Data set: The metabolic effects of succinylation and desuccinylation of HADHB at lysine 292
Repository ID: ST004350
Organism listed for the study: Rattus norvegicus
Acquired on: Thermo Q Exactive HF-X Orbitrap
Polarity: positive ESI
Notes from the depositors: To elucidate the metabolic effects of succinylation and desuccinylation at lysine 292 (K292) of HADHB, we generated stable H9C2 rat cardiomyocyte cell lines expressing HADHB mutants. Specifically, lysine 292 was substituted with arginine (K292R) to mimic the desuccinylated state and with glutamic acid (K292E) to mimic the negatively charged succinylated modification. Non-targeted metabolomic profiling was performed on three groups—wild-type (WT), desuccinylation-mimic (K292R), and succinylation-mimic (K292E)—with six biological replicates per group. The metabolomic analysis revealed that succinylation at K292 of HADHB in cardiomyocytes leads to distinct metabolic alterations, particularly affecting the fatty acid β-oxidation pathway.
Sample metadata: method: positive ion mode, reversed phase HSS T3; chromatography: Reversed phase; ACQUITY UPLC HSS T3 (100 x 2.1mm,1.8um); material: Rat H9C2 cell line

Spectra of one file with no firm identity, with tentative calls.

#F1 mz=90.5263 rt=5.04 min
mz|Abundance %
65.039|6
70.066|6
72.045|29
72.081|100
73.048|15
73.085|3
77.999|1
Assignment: Formula: undetermined. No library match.

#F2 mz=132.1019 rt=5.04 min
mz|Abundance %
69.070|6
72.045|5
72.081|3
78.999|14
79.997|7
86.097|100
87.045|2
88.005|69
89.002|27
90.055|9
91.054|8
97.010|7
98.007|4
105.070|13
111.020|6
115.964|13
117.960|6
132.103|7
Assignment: Likely formula C6H13NO2 ([M+H]+, ion C6H14NO2+). Much of the strong signal is not assigned to this ion.

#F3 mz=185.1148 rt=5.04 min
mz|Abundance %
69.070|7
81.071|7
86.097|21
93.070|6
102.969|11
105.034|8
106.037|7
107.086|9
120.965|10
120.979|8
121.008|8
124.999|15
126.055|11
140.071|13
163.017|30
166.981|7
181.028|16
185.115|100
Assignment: Low-mass fragments fit 140.071 C7H10NO2+. Formula: undetermined. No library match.

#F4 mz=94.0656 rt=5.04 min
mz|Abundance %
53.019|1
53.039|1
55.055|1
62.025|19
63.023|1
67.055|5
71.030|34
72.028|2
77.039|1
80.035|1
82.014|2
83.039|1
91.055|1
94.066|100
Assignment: Mass differences fit HCN to 67.055. Low-mass fragments fit 67.055 C5H7+. Formula: undetermined. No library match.

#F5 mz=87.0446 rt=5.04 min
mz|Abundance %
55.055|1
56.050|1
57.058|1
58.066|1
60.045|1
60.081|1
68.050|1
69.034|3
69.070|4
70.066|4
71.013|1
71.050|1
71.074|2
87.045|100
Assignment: Mass differences fit H2O to 69.034. Low-mass fragments fit 71.013 C3H3O2+, 69.034 C4H5O+, 55.055 C4H7+. Formula: undetermined. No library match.

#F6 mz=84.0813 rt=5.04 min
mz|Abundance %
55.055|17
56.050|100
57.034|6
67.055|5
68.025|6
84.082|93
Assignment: Mass differences fit C2H4 to 56.050. Low-mass fragments fit 67.055 C5H7+, 56.050 C3H6N+, 55.055 C4H7+. Formula: undetermined. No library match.

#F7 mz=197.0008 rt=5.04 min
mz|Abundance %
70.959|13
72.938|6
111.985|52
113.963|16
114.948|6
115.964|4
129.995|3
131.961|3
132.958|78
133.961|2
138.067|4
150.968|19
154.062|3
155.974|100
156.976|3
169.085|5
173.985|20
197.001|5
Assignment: Likely inorganic or metal-containing ion.

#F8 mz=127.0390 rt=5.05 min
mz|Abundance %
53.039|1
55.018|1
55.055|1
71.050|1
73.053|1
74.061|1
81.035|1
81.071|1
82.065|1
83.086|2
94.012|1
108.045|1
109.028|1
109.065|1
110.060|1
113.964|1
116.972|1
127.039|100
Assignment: Composition C6H7O3+; not identified further.
